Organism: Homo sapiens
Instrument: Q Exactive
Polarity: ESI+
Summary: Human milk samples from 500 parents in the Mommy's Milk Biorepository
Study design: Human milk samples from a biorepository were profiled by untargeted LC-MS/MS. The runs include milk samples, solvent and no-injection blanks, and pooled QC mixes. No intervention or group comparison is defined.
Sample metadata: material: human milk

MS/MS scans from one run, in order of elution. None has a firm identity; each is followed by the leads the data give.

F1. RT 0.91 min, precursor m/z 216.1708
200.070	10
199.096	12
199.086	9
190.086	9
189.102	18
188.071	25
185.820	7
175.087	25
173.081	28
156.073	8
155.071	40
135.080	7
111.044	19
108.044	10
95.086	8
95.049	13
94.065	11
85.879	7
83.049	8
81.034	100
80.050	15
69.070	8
Ion formula C10H22N3O2+; adduct and structure open. A better scan would help confirm this.
Assigned peaks: 111.044 = C6H7O2+ | 108.044 = C6H6NO+ | 95.086 = C7H11+ | 95.049 = C6H7O+ | 94.065 = C6H8N+ | 83.049 = C5H7O+ | 81.034 = C5H5O+ | 80.050 = C5H6N+ | 69.070 = C5H9+

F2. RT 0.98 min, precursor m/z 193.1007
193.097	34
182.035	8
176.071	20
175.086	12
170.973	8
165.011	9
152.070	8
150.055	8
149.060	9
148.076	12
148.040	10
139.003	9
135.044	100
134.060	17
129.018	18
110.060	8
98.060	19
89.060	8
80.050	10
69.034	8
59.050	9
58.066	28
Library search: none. No formula scored well. Small ions: 89.060 C4H9O2+, 58.066 C3H8N+.

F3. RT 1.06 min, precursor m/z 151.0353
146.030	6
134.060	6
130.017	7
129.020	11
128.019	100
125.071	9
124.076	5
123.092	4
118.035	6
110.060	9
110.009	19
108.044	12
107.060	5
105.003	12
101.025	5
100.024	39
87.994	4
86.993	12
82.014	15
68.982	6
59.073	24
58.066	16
Probably not a sample metabolite as such: magnesium adduct ion, MgC5H7N2O2+. A better scan would help confirm this.

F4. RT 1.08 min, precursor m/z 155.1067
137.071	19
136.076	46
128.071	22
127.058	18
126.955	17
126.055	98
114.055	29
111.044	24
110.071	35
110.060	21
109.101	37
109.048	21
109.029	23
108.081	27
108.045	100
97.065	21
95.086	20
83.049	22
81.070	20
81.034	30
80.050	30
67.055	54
C9H15O2+; most likely C9H14O2 as [M+H]+. No structure assigned. Some main peaks are unassigned, so the spectrum may be mixed.

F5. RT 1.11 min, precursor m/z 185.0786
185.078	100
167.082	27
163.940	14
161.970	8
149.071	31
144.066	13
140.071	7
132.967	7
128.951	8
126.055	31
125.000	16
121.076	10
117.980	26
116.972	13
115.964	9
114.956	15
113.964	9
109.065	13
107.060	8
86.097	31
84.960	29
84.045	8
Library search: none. No formula scored well. Small ions: 144.066 C6H10NO3+, 140.071 C7H10NO2+, 126.055 C6H8NO2+, 121.076 C7H9N2+, 107.060 C6H7N2+.

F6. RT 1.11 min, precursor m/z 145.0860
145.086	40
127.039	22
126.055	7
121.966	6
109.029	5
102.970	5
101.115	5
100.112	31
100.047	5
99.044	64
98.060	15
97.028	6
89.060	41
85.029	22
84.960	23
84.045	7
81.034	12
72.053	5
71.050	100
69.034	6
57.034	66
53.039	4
C7H13O3+; most likely C7H12O3 as [M+H]+. No structure assigned.
Assigned peaks: 145.086 = precursor | 99.044 = C5H7O2+ | 97.028 = C5H5O2+ | 89.060 = C4H9O2+ | 85.029 = C4H5O2+ | 81.034 = C5H5O+ | 71.050 = C4H7O+ | 69.034 = C4H5O+ | 57.034 = C3H5O+ | 53.039 = C4H5+

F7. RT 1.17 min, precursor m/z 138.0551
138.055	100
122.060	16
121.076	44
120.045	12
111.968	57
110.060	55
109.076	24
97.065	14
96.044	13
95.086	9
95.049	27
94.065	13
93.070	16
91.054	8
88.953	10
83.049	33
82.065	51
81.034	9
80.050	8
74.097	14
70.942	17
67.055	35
Ion formula C7H8NO2+; adduct and structure open.
Assigned peaks: 138.055 = precursor | 120.045 = C7H6NO+ | 110.060 = C6H8NO+ | 96.044 = C5H6NO+ | 95.049 = C6H7O+ | 94.065 = C6H8N+ | 83.049 = C5H7O+ | 82.065 = C5H8N+ | 81.034 = C5H5O+ | 80.050 = C5H6N+ | 67.055 = C5H7+

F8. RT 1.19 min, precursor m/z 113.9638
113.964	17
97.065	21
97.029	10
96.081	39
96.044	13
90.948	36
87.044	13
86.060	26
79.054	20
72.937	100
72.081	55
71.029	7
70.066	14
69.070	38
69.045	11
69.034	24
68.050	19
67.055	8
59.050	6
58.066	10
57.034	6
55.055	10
Probably not a sample metabolite as such: iron adduct ion, FeC2H4NO+. A better scan would help confirm this.

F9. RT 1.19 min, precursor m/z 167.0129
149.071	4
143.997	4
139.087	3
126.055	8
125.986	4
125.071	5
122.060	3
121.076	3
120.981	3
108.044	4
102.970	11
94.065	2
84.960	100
Probably not a sample metabolite as such: calcium adduct ion, CaC5H7N2O2+.

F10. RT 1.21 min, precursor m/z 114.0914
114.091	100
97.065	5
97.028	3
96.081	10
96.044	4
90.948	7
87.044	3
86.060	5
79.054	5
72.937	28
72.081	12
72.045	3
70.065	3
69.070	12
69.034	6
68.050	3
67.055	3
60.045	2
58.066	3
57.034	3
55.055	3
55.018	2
C6H12NO+; most likely C6H11NO as [M+H]+. No structure assigned.
Chance of each structure for C6H11NO [M+H]+: Caprolactam, OC1=NCCCCC1 13% | 3-iminohexan-2-one, CCCC(=N)C(C)=O 5% | other 82%
Assigned peaks: 114.091 = precursor | 97.065 = C6H9O+ | 96.081 = C6H10N+ | 86.060 = C4H8NO+ | 79.054 = C6H7+ | 72.081 = C4H10N+ | 72.045 = C3H6NO+ | 70.065 = C4H8N+ | 69.070 = C5H9+ | 69.034 = C4H5O+ | 68.050 = C4H6N+ | 67.055 = C5H7+ | 60.045 = C2H6NO+ | 58.066 = C3H8N+ | 57.034 = C3H5O+ | 55.055 = C4H7+ | 55.018 = C3H3O+

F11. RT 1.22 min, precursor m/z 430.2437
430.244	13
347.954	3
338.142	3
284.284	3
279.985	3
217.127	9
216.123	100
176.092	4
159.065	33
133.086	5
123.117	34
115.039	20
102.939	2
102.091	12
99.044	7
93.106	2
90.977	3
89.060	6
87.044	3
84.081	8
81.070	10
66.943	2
[M+H]+ of C21H35NO8, probably COC(=O)CCC(=O)OCCN1C(C)(C)CC(OC(=O)CCC(=O)OC)CC1(C)C.
Chance of each structure for C21H35NO8 [M+H]+: COC(=O)CCC(=O)OCCN1C(C)(C)CC(OC(=O)CCC(=O)OC)CC1(C)C 77% | other 23%
Assigned peaks: 430.244 = precursor | 216.123 = C10H18NO4+ | 176.092 = C7H14NO4+ | 159.065 = C7H11O4+ (*CCOC(=O)CCC(=O)OC) | 133.086 = C6H13O3+ | 123.117 = C9H15+ | 115.039 = C5H7O3+ (*C(=O)CCC(=O)OC) | 102.091 = C5H12NO+ | 99.044 = C5H7O2+ | 89.060 = C4H9O2+ (*CCC(=O)OC) | 84.081 = C5H10N+ tetrahydropyridinium (piperidine type) | 81.070 = C6H9+

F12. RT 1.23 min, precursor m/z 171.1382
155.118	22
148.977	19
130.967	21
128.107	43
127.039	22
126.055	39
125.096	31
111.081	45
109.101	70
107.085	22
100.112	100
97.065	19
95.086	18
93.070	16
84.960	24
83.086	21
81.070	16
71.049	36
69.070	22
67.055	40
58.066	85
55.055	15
C10H19O2+; most likely C10H18O2 as [M+H]+. No structure assigned. Some main peaks are unassigned, so the spectrum may be mixed.

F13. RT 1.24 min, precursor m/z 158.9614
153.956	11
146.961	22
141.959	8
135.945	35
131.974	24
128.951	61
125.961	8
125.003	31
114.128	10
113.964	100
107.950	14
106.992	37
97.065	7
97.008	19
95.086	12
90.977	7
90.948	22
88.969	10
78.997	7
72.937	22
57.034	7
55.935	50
Likely inorganic or metal-containing ion.

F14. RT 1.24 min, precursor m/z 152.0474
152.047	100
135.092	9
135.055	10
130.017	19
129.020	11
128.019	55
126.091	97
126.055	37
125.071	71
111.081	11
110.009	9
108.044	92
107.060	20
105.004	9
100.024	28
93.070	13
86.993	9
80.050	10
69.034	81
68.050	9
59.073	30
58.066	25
Ion formula C6H11KNO+; adduct and structure open. Another ion of the same compound would help confirm this. Some main peaks are unassigned, so the spectrum may be mixed.

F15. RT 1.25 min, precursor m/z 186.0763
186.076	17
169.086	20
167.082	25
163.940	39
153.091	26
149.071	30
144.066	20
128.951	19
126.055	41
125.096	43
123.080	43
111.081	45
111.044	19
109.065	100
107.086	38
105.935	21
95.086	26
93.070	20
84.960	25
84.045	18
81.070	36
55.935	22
Ion formula C8H12NO4+; adduct and structure open. A better scan would help confirm this.
